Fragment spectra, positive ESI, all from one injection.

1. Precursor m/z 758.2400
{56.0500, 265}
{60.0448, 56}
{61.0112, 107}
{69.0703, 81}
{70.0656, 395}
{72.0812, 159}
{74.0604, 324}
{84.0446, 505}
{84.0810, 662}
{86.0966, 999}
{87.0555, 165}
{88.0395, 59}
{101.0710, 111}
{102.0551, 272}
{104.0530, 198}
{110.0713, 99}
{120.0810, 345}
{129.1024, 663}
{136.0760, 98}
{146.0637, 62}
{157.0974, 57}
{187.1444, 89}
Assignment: Fragments with one fitting formula: 157.0974 C7H13N2O2+, 136.0760 C8H10NO+, 129.1024 C6H13N2O+, 120.0810 C8H10N+, 110.0713 C5H8N3+, 102.0551 C4H8NO2+, 101.0710 C4H9N2O+, 88.0395 C3H6NO2+, 87.0555 C3H7N2O+, 86.0966 C5H12N+, 84.0810 C5H10N+, 84.0446 C4H6NO+, 74.0604 C3H8NO+, 72.0812 C4H10N+, 70.0656 C4H8N+, 69.0703 C5H9+, 60.0448 C2H6NO+, 56.0500 C3H6N+. Elutes at 4.0 min.

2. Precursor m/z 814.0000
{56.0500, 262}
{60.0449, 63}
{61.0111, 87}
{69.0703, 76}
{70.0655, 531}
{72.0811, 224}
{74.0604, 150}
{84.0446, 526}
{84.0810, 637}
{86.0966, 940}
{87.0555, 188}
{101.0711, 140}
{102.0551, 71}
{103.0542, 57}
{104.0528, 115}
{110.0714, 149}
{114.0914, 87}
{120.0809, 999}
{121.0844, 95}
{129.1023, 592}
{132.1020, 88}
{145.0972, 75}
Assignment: Fragments with one fitting formula: 145.0972 C6H13N2O2+, 132.1020 C6H14NO2+, 129.1023 C6H13N2O+, 120.0809 C8H10N+, 114.0914 C6H12NO+, 110.0714 C5H8N3+, 103.0542 C8H7+, 102.0551 C4H8NO2+, 101.0711 C4H9N2O+, 87.0555 C3H7N2O+, 86.0966 C5H12N+, 84.0810 C5H10N+, 84.0446 C4H6NO+, 74.0604 C3H8NO+, 72.0811 C4H10N+, 70.0655 C4H8N+, 69.0703 C5H9+, 60.0449 C2H6NO+, 56.0500 C3H6N+. Elutes at 4.2 min.

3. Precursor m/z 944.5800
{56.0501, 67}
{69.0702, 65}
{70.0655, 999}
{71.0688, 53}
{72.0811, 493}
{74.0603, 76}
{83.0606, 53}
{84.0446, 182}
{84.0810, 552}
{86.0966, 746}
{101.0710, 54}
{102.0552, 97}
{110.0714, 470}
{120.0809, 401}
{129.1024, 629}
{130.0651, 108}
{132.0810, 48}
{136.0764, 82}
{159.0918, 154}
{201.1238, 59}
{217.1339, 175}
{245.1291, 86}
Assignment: Fragments with one fitting formula: 159.0918 C10H11N2+, 136.0764 C8H10NO+, 130.0651 C9H8N+, 129.1024 C6H13N2O+, 120.0809 C8H10N+, 110.0714 C5H8N3+, 102.0552 C4H8NO2+, 101.0710 C4H9N2O+, 86.0966 C5H12N+, 84.0810 C5H10N+, 84.0446 C4H6NO+, 83.0606 C4H7N2+, 74.0603 C3H8NO+, 72.0811 C4H10N+, 70.0655 C4H8N+, 69.0702 C5H9+, 56.0501 C3H6N+. Elutes at 4.4 min.

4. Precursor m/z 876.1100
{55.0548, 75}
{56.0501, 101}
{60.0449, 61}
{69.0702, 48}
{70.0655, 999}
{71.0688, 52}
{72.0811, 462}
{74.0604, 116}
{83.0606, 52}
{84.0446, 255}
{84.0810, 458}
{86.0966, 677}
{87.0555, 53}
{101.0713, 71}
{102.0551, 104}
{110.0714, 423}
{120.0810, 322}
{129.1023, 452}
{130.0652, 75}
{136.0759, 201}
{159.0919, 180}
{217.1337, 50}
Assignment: Fragments with one fitting formula: 159.0919 C10H11N2+, 136.0759 C8H10NO+, 130.0652 C9H8N+, 129.1023 C6H13N2O+, 120.0810 C8H10N+, 110.0714 C5H8N3+, 102.0551 C4H8NO2+, 101.0713 C4H9N2O+, 87.0555 C3H7N2O+, 86.0966 C5H12N+, 84.0810 C5H10N+, 84.0446 C4H6NO+, 83.0606 C4H7N2+, 74.0604 C3H8NO+, 72.0811 C4H10N+, 70.0655 C4H8N+, 60.0449 C2H6NO+, 56.0501 C3H6N+, 55.0548 C4H7+. Elutes at 4.4 min.

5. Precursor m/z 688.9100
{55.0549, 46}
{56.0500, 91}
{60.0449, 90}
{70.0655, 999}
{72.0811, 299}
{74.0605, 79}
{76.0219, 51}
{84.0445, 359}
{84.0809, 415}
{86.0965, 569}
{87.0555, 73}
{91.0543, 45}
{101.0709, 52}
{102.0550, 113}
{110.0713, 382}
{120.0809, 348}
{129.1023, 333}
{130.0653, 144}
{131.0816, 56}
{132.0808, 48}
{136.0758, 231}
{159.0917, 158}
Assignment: Fragments with one fitting formula: 159.0917 C10H11N2+, 136.0758 C8H10NO+, 131.0816 C5H11N2O2+, 130.0653 C9H8N+, 129.1023 C6H13N2O+, 120.0809 C8H10N+, 110.0713 C5H8N3+, 102.0550 C4H8NO2+, 101.0709 C4H9N2O+, 87.0555 C3H7N2O+, 86.0965 C5H12N+, 84.0809 C5H10N+, 84.0445 C4H6NO+, 74.0605 C3H8NO+, 72.0811 C4H10N+, 70.0655 C4H8N+, 60.0449 C2H6NO+, 56.0500 C3H6N+. Elutes at 4.5 min.

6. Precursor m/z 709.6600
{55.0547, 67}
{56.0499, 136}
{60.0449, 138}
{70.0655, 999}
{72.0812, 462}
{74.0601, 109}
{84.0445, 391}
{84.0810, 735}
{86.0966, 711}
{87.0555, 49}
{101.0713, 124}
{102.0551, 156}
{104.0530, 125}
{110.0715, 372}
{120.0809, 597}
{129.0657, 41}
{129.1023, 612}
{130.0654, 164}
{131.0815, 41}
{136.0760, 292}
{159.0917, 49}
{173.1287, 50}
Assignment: Formula candidates: C47H85N2O2+ (score 0.56, explains 91%). If C47H85N2O2+: main product ions: 173.1287 C8H17N2O2+, 159.0917 C10H11N2+, 136.0760 C8H10NO+, 131.0815 C5H11N2O2+, 130.0654 C9H8N+, 129.1023 C6H13N2O+, 129.0657 C5H9N2O2+, 120.0809 C8H10N+, 102.0551 C4H8NO2+, 101.0713 C4H9N2O+, 87.0555 C3H7N2O+, 86.0966 C5H12N+, 84.0810 C5H10N+, 84.0445 C4H6NO+, 74.0601 C3H8NO+, 72.0812 C4H10N+, 70.0655 C4H8N+, 60.0449 C2H6NO+, 56.0499 C3H6N+, 55.0547 C4H7+. Elutes at 4.5 min.

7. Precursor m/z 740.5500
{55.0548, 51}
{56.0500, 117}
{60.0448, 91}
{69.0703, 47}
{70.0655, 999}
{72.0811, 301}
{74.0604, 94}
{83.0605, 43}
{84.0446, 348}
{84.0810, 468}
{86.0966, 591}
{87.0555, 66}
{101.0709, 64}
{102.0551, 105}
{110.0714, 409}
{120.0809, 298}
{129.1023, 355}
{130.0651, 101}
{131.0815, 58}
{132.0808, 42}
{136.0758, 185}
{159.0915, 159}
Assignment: Fragments with one fitting formula: 159.0915 C10H11N2+, 136.0758 C8H10NO+, 131.0815 C5H11N2O2+, 130.0651 C9H8N+, 129.1023 C6H13N2O+, 120.0809 C8H10N+, 110.0714 C5H8N3+, 102.0551 C4H8NO2+, 101.0709 C4H9N2O+, 87.0555 C3H7N2O+, 86.0966 C5H12N+, 84.0810 C5H10N+, 84.0446 C4H6NO+, 74.0604 C3H8NO+, 72.0811 C4H10N+, 70.0655 C4H8N+, 60.0448 C2H6NO+, 56.0500 C3H6N+, 55.0548 C4H7+. Elutes at 4.6 min.

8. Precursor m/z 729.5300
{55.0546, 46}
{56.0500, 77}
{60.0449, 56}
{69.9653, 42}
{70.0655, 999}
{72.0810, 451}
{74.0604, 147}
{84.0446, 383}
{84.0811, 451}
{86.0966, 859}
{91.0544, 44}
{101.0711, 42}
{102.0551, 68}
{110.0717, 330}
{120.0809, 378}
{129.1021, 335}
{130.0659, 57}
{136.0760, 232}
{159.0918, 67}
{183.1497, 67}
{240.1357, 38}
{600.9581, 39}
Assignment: Fragments with one fitting formula: 159.0918 C10H11N2+, 136.0760 C8H10NO+, 130.0659 C9H8N+, 129.1021 C6H13N2O+, 120.0809 C8H10N+, 110.0717 C5H8N3+, 102.0551 C4H8NO2+, 86.0966 C5H12N+, 84.0811 C5H10N+, 84.0446 C4H6NO+, 74.0604 C3H8NO+, 72.0810 C4H10N+, 70.0655 C4H8N+, 60.0449 C2H6NO+, 56.0500 C3H6N+. Elutes at 4.6 min.

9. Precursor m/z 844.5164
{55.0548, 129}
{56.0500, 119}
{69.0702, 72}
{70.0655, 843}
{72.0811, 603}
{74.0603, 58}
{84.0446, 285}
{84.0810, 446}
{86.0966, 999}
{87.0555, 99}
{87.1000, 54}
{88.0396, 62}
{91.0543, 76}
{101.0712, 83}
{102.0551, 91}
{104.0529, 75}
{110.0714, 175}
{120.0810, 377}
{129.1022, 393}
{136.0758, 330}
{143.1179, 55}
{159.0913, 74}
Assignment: Fragments with one fitting formula: 159.0913 C10H11N2+, 143.1179 C7H15N2O+, 136.0758 C8H10NO+, 129.1022 C6H13N2O+, 120.0810 C8H10N+, 110.0714 C5H8N3+, 102.0551 C4H8NO2+, 101.0712 C4H9N2O+, 91.0543 C7H7+, 88.0396 C3H6NO2+, 87.0555 C3H7N2O+, 86.0966 C5H12N+, 84.0810 C5H10N+, 84.0446 C4H6NO+, 74.0603 C3H8NO+, 72.0811 C4H10N+, 70.0655 C4H8N+, 69.0702 C5H9+, 56.0500 C3H6N+, 55.0548 C4H7+. Elutes at 4.6 min.

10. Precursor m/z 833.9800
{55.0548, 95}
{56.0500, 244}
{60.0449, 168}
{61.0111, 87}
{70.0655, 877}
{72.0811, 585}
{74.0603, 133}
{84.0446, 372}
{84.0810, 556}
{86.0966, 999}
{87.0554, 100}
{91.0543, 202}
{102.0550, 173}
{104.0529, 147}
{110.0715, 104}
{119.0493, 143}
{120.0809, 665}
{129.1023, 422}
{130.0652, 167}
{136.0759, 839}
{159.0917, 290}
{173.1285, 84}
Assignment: Fragments with one fitting formula: 173.1285 C8H17N2O2+, 159.0917 C10H11N2+, 136.0759 C8H10NO+, 130.0652 C9H8N+, 129.1023 C6H13N2O+, 120.0809 C8H10N+, 110.0715 C5H8N3+, 102.0550 C4H8NO2+, 91.0543 C7H7+, 87.0554 C3H7N2O+, 86.0966 C5H12N+, 84.0810 C5H10N+, 84.0446 C4H6NO+, 74.0603 C3H8NO+, 72.0811 C4H10N+, 70.0655 C4H8N+, 60.0449 C2H6NO+, 56.0500 C3H6N+, 55.0548 C4H7+. Elutes at 4.7 min.

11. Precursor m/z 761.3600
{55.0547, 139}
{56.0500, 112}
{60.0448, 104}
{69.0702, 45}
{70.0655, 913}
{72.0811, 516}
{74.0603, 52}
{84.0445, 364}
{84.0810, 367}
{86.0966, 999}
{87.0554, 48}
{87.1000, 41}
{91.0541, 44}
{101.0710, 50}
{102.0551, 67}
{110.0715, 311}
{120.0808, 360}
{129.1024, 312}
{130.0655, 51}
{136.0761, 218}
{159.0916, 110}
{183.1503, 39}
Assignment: Fragments with one fitting formula: 159.0916 C10H11N2+, 136.0761 C8H10NO+, 130.0655 C9H8N+, 129.1024 C6H13N2O+, 120.0808 C8H10N+, 110.0715 C5H8N3+, 102.0551 C4H8NO2+, 86.0966 C5H12N+, 84.0810 C5H10N+, 84.0445 C4H6NO+, 74.0603 C3H8NO+, 72.0811 C4H10N+, 70.0655 C4H8N+, 60.0448 C2H6NO+, 56.0500 C3H6N+, 55.0547 C4H7+. Elutes at 4.8 min.

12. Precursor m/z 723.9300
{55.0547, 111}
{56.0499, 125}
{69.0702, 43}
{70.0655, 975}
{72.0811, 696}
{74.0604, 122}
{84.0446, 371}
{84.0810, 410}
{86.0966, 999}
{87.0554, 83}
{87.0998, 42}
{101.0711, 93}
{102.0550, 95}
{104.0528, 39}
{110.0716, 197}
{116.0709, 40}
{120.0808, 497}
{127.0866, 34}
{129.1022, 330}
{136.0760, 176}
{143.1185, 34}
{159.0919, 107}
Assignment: Fragments with one fitting formula: 159.0919 C10H11N2+, 136.0760 C8H10NO+, 129.1022 C6H13N2O+, 120.0808 C8H10N+, 110.0716 C5H8N3+, 102.0550 C4H8NO2+, 101.0711 C4H9N2O+, 87.0554 C3H7N2O+, 86.0966 C5H12N+, 84.0810 C5H10N+, 84.0446 C4H6NO+, 74.0604 C3H8NO+, 72.0811 C4H10N+, 70.0655 C4H8N+, 56.0499 C3H6N+, 55.0547 C4H7+. Elutes at 4.9 min.

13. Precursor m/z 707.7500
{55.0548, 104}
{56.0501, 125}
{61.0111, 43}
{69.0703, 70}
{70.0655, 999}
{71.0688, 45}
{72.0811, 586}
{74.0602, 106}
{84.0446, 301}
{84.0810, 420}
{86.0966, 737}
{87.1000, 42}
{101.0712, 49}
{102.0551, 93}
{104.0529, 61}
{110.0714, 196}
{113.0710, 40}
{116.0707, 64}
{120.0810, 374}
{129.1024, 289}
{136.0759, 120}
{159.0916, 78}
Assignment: Fragments with one fitting formula: 159.0916 C10H11N2+, 136.0759 C8H10NO+, 129.1024 C6H13N2O+, 120.0810 C8H10N+, 116.0707 C5H10NO2+, 110.0714 C5H8N3+, 102.0551 C4H8NO2+, 86.0966 C5H12N+, 84.0810 C5H10N+, 84.0446 C4H6NO+, 74.0602 C3H8NO+, 72.0811 C4H10N+, 70.0655 C4H8N+, 69.0703 C5H9+, 56.0501 C3H6N+, 55.0548 C4H7+. Formula candidates: C45H95N4O+ (score 0.11, explains 86%). Elutes at 4.9 min.

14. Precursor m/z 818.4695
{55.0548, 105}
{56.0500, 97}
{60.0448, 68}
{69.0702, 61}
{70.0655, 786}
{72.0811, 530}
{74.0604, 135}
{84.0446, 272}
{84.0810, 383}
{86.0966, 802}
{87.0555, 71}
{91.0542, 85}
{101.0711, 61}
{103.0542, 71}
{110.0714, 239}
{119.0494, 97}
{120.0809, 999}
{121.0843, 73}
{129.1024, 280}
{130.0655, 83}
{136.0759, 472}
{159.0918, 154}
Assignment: Fragments with one fitting formula: 159.0918 C10H11N2+, 136.0759 C8H10NO+, 130.0655 C9H8N+, 129.1024 C6H13N2O+, 120.0809 C8H10N+, 110.0714 C5H8N3+, 103.0542 C8H7+, 101.0711 C4H9N2O+, 91.0542 C7H7+, 87.0555 C3H7N2O+, 86.0966 C5H12N+, 84.0810 C5H10N+, 84.0446 C4H6NO+, 74.0604 C3H8NO+, 72.0811 C4H10N+, 70.0655 C4H8N+, 69.0702 C5H9+, 60.0448 C2H6NO+, 56.0500 C3H6N+, 55.0548 C4H7+. Elutes at 5.0 min.

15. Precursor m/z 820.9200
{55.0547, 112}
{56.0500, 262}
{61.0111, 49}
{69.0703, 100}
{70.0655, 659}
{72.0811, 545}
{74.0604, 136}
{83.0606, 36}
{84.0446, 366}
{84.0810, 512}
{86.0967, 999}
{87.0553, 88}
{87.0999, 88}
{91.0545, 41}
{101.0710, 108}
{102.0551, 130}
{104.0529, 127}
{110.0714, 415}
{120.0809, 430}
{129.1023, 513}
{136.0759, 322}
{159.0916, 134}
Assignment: Fragments with one fitting formula: 159.0916 C10H11N2+, 136.0759 C8H10NO+, 129.1023 C6H13N2O+, 120.0809 C8H10N+, 110.0714 C5H8N3+, 102.0551 C4H8NO2+, 101.0710 C4H9N2O+, 87.0553 C3H7N2O+, 86.0967 C5H12N+, 84.0810 C5H10N+, 84.0446 C4H6NO+, 74.0604 C3H8NO+, 72.0811 C4H10N+, 70.0655 C4H8N+, 69.0703 C5H9+, 56.0500 C3H6N+, 55.0547 C4H7+. Elutes at 5.2 min.

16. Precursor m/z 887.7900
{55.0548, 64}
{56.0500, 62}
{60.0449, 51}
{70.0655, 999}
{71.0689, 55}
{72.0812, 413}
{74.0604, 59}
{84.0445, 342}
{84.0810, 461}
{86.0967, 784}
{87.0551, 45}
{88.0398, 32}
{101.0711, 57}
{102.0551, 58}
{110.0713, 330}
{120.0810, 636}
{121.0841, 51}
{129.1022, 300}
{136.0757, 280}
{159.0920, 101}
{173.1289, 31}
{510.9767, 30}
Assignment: Fragments with one fitting formula: 159.0920 C10H11N2+, 136.0757 C8H10NO+, 129.1022 C6H13N2O+, 120.0810 C8H10N+, 110.0713 C5H8N3+, 102.0551 C4H8NO2+, 101.0711 C4H9N2O+, 86.0967 C5H12N+, 84.0810 C5H10N+, 84.0445 C4H6NO+, 74.0604 C3H8NO+, 72.0812 C4H10N+, 70.0655 C4H8N+, 60.0449 C2H6NO+, 56.0500 C3H6N+, 55.0548 C4H7+. Elutes at 5.4 min.

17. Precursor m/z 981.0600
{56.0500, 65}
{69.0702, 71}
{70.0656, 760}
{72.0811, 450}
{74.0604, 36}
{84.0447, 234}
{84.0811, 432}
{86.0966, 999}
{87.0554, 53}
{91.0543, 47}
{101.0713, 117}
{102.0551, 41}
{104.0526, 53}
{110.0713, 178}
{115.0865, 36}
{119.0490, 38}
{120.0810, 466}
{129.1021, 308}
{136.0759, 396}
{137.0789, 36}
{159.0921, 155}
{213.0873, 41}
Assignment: Fragments with one fitting formula: 159.0921 C10H11N2+, 136.0759 C8H10NO+, 129.1021 C6H13N2O+, 120.0810 C8H10N+, 110.0713 C5H8N3+, 101.0713 C4H9N2O+, 87.0554 C3H7N2O+, 86.0966 C5H12N+, 84.0811 C5H10N+, 84.0447 C4H6NO+, 72.0811 C4H10N+, 70.0656 C4H8N+, 69.0702 C5H9+, 56.0500 C3H6N+. Elutes at 5.5 min.

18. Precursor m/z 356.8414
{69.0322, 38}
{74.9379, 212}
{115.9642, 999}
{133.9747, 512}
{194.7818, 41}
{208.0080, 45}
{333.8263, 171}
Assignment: Reads as inorganic or metal-containing ion. Confidence 0.80. Elutes at 7.5 min.

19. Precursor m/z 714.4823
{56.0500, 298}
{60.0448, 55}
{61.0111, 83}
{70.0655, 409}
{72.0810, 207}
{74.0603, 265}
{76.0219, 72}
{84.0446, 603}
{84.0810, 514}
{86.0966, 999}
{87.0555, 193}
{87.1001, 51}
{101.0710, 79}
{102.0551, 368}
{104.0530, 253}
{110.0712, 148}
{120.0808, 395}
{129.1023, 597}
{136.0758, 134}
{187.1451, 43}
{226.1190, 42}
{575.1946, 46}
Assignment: Fragments with one fitting formula: 136.0758 C8H10NO+, 129.1023 C6H13N2O+, 120.0808 C8H10N+, 110.0712 C5H8N3+, 102.0551 C4H8NO2+, 101.0710 C4H9N2O+, 87.0555 C3H7N2O+, 86.0966 C5H12N+, 84.0810 C5H10N+, 84.0446 C4H6NO+, 74.0603 C3H8NO+, 72.0810 C4H10N+, 70.0655 C4H8N+, 60.0448 C2H6NO+, 56.0500 C3H6N+. Elutes at 12.0 min.

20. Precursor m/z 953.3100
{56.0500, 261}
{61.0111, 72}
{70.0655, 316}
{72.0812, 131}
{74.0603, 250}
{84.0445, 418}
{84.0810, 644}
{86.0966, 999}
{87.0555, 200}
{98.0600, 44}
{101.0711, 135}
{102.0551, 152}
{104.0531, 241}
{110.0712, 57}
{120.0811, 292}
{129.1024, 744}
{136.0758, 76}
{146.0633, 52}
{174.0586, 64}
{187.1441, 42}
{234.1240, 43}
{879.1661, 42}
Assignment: Fragments with one fitting formula: 136.0758 C8H10NO+, 129.1024 C6H13N2O+, 120.0811 C8H10N+, 110.0712 C5H8N3+, 102.0551 C4H8NO2+, 101.0711 C4H9N2O+, 87.0555 C3H7N2O+, 86.0966 C5H12N+, 84.0810 C5H10N+, 84.0445 C4H6NO+, 74.0603 C3H8NO+, 72.0812 C4H10N+, 70.0655 C4H8N+, 56.0500 C3H6N+. Elutes at 12.0 min.

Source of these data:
Species: Mus musculus
Instrument: Q Exactive
Sample metadata: extract: methanol-water (1:1); material: liver; method: reverse phase C18, positive ESI, Q Exactive
Dataset: ABX 3D Mouse Plates 1-16
Repository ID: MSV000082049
